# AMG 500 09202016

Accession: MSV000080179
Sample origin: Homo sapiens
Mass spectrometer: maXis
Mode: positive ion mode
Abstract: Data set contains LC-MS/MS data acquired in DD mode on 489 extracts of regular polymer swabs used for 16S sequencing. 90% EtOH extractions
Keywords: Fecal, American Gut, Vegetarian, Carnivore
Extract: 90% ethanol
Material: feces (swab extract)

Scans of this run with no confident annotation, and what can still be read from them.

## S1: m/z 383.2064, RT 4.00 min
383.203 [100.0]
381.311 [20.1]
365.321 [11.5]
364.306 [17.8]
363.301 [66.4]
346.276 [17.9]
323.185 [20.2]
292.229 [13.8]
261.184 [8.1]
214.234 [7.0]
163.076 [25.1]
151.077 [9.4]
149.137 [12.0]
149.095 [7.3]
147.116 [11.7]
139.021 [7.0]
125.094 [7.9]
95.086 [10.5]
Precursor loses C2H4O2 to 323.185.

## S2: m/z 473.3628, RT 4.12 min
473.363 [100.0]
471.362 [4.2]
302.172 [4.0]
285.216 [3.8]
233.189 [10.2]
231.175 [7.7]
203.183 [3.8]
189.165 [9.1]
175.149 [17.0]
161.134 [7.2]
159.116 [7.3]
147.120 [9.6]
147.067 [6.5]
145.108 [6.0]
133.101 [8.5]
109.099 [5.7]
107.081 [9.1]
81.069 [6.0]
Ion formula C30H49O4+; adduct and structure open.

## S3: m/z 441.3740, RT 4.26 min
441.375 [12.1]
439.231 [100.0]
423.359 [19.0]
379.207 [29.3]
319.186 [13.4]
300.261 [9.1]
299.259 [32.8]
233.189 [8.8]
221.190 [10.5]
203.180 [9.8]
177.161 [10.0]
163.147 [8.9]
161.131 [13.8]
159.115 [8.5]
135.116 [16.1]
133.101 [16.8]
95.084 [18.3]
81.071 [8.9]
Best ion formula, uncertain: C30H49O2+. Some main peaks are unassigned, so the spectrum may be mixed.
